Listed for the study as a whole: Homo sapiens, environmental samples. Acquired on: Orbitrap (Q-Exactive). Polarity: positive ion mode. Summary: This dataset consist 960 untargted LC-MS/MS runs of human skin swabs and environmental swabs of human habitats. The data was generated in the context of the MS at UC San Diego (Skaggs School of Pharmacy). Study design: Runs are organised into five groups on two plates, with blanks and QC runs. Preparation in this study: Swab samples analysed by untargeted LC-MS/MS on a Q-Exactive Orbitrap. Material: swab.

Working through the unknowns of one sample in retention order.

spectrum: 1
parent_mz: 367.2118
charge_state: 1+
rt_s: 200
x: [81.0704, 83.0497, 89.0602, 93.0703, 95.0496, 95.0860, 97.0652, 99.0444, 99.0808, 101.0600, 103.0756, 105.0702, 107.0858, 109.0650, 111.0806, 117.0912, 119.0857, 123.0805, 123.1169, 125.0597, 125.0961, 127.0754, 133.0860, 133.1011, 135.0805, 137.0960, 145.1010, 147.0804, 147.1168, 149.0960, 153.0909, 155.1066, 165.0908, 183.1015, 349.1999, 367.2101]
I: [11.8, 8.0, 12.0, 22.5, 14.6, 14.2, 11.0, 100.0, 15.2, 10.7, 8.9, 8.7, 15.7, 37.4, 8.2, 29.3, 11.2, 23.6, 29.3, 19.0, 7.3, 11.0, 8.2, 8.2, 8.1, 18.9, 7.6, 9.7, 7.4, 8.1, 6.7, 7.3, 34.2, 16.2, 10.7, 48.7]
annotation: ["C6H9+", "C5H7O+", "C4H9O2+", "C7H9+", "C6H7O+", "C7H11+", "C6H9O+", "C5H7O2+", "C6H11O+", "C5H9O2+", "C5H11O2+", "C8H9+", "C8H11+", "C7H9O+", "C7H11O+", "C6H13O2+", "C9H11+", "C8H11O+", "C9H15+", "C7H9O2+", null, "C7H11O2+", null, null, "C9H11O+", "C9H13O+", "C11H13+", "C10H11O+", "C11H15+", "C10H13O+", "C9H13O2+", "C9H15O2+", "C10H13O2+", "C10H15O3+", "C20H29O5+", "C20H31O6+ (precursor)"]
ID: Ion formula probably C20H31O6+. A better scan would help confirm this. (p = 0.89)

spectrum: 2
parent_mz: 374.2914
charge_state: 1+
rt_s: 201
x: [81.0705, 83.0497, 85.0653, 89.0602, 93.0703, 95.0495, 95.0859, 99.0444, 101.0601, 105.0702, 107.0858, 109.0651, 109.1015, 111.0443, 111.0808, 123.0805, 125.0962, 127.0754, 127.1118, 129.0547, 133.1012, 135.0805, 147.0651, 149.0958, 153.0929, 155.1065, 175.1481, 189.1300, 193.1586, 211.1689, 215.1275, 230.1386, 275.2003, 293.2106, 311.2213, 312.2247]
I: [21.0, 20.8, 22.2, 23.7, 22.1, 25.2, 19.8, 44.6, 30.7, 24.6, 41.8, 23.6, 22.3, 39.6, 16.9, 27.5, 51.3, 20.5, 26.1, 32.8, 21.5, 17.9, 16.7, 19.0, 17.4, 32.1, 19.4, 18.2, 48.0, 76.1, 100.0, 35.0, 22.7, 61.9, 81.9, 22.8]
annotation: ["C6H9+", "C5H7O+", "C5H9O+", null, "C7H9+", "C6H7O+", "C7H11+", "C5H7O2+", "C5H9O2+", "C8H9+", "C8H11+", "C7H9O+", "C8H13+", "C6H7O2+", "C7H11O+", "C8H11O+", null, "C7H11O2+", "C8H15O+", "C6H9O3+", null, "C9H11O+", "C6H11O4+", "C10H13O+", null, "C9H15O2+", "C13H19+", null, "C13H21O+", "C13H23O2+", "C11H19O4+", "C11H20NO4+", "C18H27O2+", "C18H29O3+", "C18H31O4+", null]
ID: Ion formula probably C20H40NO5+. A better scan would help confirm this. (p = 0.82)

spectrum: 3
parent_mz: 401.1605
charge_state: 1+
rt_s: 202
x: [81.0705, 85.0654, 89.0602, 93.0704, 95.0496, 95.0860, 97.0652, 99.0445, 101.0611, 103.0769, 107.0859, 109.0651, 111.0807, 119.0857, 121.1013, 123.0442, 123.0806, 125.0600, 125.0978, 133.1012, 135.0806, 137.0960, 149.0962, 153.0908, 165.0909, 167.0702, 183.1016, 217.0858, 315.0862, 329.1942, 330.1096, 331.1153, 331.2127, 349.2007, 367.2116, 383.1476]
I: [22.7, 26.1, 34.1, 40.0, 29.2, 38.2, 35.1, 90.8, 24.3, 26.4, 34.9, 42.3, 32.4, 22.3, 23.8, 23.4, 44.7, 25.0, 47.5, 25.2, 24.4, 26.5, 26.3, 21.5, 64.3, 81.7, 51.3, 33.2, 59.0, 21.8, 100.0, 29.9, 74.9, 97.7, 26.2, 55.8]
annotation: ["C6H9+", "C5H9O+", "C4H9O2+", "C7H9+", "C6H7O+", "C7H11+", "C6H9O+", "C5H7O2+", null, null, "C8H11+", "C7H9O+", "C7H11O+", "C9H11+", "C9H13+", "C7H7O2+", "C8H11O+", "C7H9O2+", null, null, "C9H11O+", "C9H13O+", "C10H13O+", "C9H13O2+", "C10H13O2+", "C9H11O3+", "C10H15O3+", "C13H13O3+", "C17H15O6+", null, "C18H18O6+•", null, null, null, null, null]
ID: Ion formula probably C22H25O7+. (p = 0.57)

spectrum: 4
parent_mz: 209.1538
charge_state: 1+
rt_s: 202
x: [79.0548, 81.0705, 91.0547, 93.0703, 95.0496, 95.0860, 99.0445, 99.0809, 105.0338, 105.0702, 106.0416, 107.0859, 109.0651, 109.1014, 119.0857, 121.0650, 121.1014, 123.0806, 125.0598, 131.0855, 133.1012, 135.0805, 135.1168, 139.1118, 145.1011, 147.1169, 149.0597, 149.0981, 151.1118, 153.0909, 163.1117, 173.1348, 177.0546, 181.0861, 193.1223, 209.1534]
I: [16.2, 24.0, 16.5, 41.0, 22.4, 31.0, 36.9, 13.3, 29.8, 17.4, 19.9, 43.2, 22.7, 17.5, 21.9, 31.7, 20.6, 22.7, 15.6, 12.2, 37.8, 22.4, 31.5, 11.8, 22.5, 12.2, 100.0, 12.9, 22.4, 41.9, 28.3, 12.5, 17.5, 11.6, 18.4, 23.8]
annotation: ["C6H7+", "C6H9+", "C7H7+", "C7H9+", "C6H7O+", "C7H11+", "C5H7O2+", "C6H11O+", "C7H5O+", "C8H9+", "C7H6O+•", "C8H11+", "C7H9O+", "C8H13+", "C9H11+", "C8H9O+", "C9H13+", "C8H11O+", "C7H9O2+", "C10H11+", null, "C9H11O+", "C10H15+", "C9H15O+", "C11H13+", "C11H15+", null, null, "C10H15O+", "C9H13O2+", "C11H15O+", null, null, null, "C12H17O2+", "C13H21O2+ (precursor)"]
ID: Composition C13H21O2+; not identified further. (p = 1.00)

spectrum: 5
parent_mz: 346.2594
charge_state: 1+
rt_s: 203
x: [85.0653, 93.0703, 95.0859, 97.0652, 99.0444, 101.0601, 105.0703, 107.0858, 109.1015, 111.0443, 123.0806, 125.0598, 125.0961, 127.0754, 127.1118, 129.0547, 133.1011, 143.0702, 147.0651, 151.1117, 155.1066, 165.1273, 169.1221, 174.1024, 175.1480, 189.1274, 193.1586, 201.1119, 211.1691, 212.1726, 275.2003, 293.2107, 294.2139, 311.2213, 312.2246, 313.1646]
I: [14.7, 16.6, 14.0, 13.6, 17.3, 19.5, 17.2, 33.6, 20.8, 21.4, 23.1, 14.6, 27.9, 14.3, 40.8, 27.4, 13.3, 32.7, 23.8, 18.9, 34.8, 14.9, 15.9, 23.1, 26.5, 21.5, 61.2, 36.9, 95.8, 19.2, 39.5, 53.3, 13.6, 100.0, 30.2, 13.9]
annotation: ["C5H9O+", "C7H9+", "C7H11+", "C6H9O+", "C5H7O2+", "C5H9O2+", "C8H9+", "C8H11+", "C8H13+", "C6H7O2+", "C8H11O+", "C7H9O2+", null, "C7H11O2+", "C8H15O+", "C6H9O3+", null, "C7H11O3+", "C6H11O4+", "C10H15O+", "C9H15O2+", "C11H17O+", "C10H17O2+", null, "C13H19+", "C13H17O+", null, "C10H17O4+", "C13H23O2+", null, "C18H27O2+", "C18H29O3+", null, "C18H31O4+", null, null]
ID: Likely formula C18H32O5 ([M+NH4]+, ion C18H36NO5+). (p = 0.88)

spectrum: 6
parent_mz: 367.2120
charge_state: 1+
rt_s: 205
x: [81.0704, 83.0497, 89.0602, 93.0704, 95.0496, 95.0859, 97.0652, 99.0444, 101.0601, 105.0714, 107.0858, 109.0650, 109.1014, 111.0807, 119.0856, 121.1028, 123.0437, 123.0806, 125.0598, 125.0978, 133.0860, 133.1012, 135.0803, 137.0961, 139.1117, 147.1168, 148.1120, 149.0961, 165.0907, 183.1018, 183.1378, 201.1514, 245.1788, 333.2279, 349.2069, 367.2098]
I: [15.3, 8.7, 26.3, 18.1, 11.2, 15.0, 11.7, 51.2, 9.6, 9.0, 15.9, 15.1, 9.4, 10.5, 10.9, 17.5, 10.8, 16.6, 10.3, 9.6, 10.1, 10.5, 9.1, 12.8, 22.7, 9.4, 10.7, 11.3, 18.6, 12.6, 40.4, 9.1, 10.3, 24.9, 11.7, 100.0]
annotation: ["C6H9+", "C5H7O+", "C4H9O2+", "C7H9+", "C6H7O+", "C7H11+", "C6H9O+", "C5H7O2+", "C5H9O2+", null, "C8H11+", "C7H9O+", "C8H13+", "C7H11O+", "C9H11+", null, "C7H7O2+", "C8H11O+", "C7H9O2+", null, null, null, "C9H11O+", "C9H13O+", "C9H15O+", "C11H15+", null, "C10H13O+", "C10H13O2+", "C10H15O3+", "C11H19O2+", null, null, null, null, "C20H31O6+ (precursor)"]
ID: Ion formula probably C20H31O6+. A better scan would help confirm this. (p = 0.89)

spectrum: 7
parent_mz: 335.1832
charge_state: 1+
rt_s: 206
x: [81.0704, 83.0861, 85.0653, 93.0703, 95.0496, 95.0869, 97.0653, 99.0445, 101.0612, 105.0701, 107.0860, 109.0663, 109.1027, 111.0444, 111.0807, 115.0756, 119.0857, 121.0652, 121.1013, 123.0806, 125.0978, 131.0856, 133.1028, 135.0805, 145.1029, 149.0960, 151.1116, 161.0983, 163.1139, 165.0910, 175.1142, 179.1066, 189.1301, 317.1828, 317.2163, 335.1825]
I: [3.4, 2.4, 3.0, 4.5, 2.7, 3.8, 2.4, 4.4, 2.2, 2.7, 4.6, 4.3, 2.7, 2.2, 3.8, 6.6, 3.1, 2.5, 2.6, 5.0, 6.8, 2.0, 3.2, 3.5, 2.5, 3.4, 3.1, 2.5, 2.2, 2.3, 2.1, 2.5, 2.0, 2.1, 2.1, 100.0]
annotation: ["C6H9+", "C6H11+", "C5H9O+", "C7H9+", "C6H7O+", null, "C6H9O+", "C5H7O2+", null, "C8H9+", "C8H11+", null, null, "C6H7O2+", "C7H11O+", "C6H11O2+", "C9H11+", "C8H9O+", "C9H13+", "C8H11O+", null, "C10H11+", null, "C9H11O+", null, "C10H13O+", "C10H15O+", null, null, "C10H13O2+", null, "C11H15O2+", null, null, null, "C17H28NaO5+ (precursor)"]
ID: Likely formula C17H28O5 ([M+Na]+, ion C17H28NaO5+). (p = 0.78)

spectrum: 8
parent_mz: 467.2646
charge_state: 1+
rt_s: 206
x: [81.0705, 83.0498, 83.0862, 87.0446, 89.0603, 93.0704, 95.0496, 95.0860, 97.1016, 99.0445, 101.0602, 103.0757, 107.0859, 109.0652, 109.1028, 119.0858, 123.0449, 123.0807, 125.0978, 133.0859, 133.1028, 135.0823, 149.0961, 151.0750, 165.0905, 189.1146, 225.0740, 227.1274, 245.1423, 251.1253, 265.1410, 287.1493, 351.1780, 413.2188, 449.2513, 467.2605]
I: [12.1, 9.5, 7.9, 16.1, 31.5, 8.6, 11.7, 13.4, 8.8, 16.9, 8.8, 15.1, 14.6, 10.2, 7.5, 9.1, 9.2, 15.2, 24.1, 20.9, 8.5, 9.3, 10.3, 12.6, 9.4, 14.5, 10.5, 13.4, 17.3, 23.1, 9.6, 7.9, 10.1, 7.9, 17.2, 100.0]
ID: Low-mass fragments fit 149.0961 C10H13O+, 123.0807 C8H11O+, 119.0858 C9H11+, 109.0652 C7H9O+, 107.0859 C8H11+, 103.0757 C5H11O2+, 101.0602 C5H9O2+, 99.0445 C5H7O2+, 97.1016 C7H13+, 95.0860 C7H11+, 95.0496 C6H7O+, 93.0704 C7H9+, 89.0603 C4H9O2+, 87.0446 C4H7O2+, 83.0862 C6H11+, 83.0498 C5H7O+, 81.0705 C6H9+. Often a marker: 89.0603 (polyethylene glycol unit); isomers are possible.

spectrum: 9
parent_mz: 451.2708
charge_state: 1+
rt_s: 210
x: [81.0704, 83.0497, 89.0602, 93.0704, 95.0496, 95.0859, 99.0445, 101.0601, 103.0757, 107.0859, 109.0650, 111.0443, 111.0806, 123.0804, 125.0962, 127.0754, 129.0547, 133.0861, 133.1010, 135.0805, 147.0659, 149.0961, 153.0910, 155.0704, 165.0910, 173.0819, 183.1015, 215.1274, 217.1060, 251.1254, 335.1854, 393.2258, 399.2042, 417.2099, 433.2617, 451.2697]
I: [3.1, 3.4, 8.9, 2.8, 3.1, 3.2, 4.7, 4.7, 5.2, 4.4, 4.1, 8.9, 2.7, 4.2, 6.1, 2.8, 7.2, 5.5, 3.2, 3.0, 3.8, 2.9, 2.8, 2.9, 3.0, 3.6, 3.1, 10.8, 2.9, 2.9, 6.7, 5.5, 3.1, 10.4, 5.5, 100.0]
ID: Losses from the precursor: H2O to 433.2617. Low-mass fragments fit 155.0704 C8H11O3+, 149.0961 C10H13O+, 135.0805 C9H11O+, 129.0547 C6H9O3+, 127.0754 C7H11O2+, 123.0804 C8H11O+, 111.0806 C7H11O+, 111.0443 C6H7O2+, 109.0650 C7H9O+, 107.0859 C8H11+, 103.0757 C5H11O2+, 101.0601 C5H9O2+, 99.0445 C5H7O2+, 95.0859 C7H11+, 95.0496 C6H7O+, 93.0704 C7H9+, 89.0602 C4H9O2+, 83.0497 C5H7O+, 81.0704 C6H9+. Often a marker: 89.0602 (polyethylene glycol unit); isomers are possible.

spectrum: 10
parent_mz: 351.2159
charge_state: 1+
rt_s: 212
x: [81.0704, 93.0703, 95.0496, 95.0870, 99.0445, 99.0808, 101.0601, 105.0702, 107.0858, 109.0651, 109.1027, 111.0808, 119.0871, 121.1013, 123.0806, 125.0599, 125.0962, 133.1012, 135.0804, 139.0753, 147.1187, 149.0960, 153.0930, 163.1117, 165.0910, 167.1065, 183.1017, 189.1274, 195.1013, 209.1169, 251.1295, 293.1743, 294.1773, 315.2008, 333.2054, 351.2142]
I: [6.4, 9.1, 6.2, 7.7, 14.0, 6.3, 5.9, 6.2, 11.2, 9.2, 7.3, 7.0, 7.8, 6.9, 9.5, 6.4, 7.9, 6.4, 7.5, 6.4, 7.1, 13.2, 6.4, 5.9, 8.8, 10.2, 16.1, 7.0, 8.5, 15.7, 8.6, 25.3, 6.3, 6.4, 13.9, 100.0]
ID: Losses from the precursor: H2O to 333.2054. Tentative formulas, best first: C20H31O5+, score 0.90. Assuming C20H31O5+: peaks explained: 333.2054 C20H29O4+, 293.1743 C17H25O4+, 209.1169 C12H17O3+, 195.1013 C11H15O3+, 189.1274 C13H17O+, 183.1017 C10H15O3+, 167.1065 C10H15O2+, 165.0910 C10H13O2+, 163.1117 C11H15O+, 149.0960 C10H13O+, 139.0753 C8H11O2+, 135.0804 C9H11O+, 125.0599 C7H9O2+, 123.0806 C8H11O+, 121.1013 C9H13+, 111.0808 C7H11O+, 109.0651 C7H9O+, 107.0858 C8H11+, 105.0702 C8H9+, 101.0601 C5H9O2+, 99.0808 C6H11O+, 99.0445 C5H7O2+, 95.0496 C6H7O+, 93.0703 C7H9+, 81.0704 C6H9+.

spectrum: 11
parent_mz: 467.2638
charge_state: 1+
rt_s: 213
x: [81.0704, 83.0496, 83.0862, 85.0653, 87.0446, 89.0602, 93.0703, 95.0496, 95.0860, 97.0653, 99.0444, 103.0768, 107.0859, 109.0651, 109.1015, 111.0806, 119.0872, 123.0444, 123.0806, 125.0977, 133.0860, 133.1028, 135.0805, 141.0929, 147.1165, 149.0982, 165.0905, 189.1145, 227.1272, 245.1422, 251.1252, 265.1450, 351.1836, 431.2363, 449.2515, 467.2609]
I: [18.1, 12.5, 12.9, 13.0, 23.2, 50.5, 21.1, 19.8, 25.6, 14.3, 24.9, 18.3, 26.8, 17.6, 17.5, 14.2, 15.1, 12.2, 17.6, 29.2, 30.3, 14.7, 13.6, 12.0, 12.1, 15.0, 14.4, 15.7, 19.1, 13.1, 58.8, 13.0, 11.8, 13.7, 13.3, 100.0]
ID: Low-mass fragments fit 147.1165 C11H15+, 135.0805 C9H11O+, 123.0806 C8H11O+, 123.0444 C7H7O2+, 111.0806 C7H11O+, 109.1015 C8H13+, 109.0651 C7H9O+, 107.0859 C8H11+, 99.0444 C5H7O2+, 97.0653 C6H9O+, 95.0860 C7H11+, 95.0496 C6H7O+, 93.0703 C7H9+, 89.0602 C4H9O2+, 87.0446 C4H7O2+, 85.0653 C5H9O+, 83.0862 C6H11+, 83.0496 C5H7O+, 81.0704 C6H9+. Often a marker: 89.0602 (polyethylene glycol unit); isomers are possible.

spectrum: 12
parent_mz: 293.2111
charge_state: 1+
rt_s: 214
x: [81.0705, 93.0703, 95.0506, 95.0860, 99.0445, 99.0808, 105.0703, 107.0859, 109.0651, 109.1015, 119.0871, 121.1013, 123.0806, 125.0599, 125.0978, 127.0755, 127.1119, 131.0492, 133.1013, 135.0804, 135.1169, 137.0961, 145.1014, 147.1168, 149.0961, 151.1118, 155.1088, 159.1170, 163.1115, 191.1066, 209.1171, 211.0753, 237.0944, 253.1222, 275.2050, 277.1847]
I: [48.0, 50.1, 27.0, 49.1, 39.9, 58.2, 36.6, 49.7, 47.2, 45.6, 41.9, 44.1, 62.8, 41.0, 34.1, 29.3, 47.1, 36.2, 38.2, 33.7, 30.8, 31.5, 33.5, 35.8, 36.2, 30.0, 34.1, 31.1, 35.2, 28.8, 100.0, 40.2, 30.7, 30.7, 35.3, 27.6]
annotation: ["C6H9+", "C7H9+", null, "C7H11+", "C5H7O2+", "C6H11O+", "C8H9+", "C8H11+", "C7H9O+", "C8H13+", null, "C9H13+", "C8H11O+", "C7H9O2+", null, "C7H11O2+", "C8H15O+", "C9H7O+", null, "C9H11O+", "C10H15+", "C9H13O+", "C11H13+", "C11H15+", "C10H13O+", "C10H15O+", null, "C12H15+", "C11H15O+", "C12H15O2+", "C12H17O3+", null, null, null, null, null]
ID: Likely formula C18H28O3 ([M+H]+, ion C18H29O3+). (p = 0.71)

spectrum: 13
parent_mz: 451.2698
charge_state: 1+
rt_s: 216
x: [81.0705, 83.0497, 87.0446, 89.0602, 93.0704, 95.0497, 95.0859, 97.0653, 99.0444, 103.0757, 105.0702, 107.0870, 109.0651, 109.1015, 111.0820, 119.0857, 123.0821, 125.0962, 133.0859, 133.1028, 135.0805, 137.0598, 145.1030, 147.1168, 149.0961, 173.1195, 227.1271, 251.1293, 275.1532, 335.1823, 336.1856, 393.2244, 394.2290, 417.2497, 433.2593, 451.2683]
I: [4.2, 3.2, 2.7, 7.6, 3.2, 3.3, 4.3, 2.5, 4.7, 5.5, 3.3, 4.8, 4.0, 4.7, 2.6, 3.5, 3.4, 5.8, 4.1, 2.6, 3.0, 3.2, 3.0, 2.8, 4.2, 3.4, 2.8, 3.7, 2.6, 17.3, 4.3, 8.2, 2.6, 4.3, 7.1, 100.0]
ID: Losses from the precursor: H2O to 433.2593. Low-mass fragments fit 149.0961 C10H13O+, 147.1168 C11H15+, 135.0805 C9H11O+, 119.0857 C9H11+, 109.1015 C8H13+, 109.0651 C7H9O+, 105.0702 C8H9+, 103.0757 C5H11O2+, 99.0444 C5H7O2+, 97.0653 C6H9O+, 95.0859 C7H11+, 95.0497 C6H7O+, 93.0704 C7H9+, 89.0602 C4H9O2+, 87.0446 C4H7O2+, 83.0497 C5H7O+, 81.0705 C6H9+. Often a marker: 89.0602 (polyethylene glycol unit); isomers are possible.

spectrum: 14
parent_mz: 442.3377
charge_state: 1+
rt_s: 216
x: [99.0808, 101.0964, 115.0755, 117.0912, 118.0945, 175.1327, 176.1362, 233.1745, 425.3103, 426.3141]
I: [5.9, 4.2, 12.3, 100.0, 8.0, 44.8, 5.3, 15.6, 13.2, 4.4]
annotation: ["C6H11O+", "C6H13O+", "C6H11O2+", "C6H13O2+", null, "C9H19O3+", null, "C12H25O4+", "C21H45O8+", null]
ID: Likely PPG (7), CC(O)COC(C)COC(C)COC(C)COC(C)COC(C)COC(C)CO (C21H44O8, [M+NH4]+). (p = 0.75).
Structure candidates for C21H44O8 [M+NH4]+, most likely first: PPG (7), CC(O)COC(C)COC(C)COC(C)COC(C)COC(C)COC(C)CO (75%); CC(O)COCC(C)OCC(C)OCC(C)OCC(C)OCC(C)OCC(C)O (4%); other (21%)

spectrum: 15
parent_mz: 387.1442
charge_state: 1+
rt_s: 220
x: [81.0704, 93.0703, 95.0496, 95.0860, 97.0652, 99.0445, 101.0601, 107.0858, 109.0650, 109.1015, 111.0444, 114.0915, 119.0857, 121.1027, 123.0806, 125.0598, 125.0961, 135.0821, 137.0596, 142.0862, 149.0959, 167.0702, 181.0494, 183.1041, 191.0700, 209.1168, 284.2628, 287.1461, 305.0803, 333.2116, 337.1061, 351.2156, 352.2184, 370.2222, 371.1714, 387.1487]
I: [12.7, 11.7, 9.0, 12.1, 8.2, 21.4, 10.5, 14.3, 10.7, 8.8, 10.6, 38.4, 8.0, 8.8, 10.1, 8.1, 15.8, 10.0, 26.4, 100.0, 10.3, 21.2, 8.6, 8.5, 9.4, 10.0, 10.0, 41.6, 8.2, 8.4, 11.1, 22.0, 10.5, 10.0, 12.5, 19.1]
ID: Composition C21H23O7+; not identified further. A better scan would help confirm this. Some main peaks are unassigned, so the spectrum may be mixed.
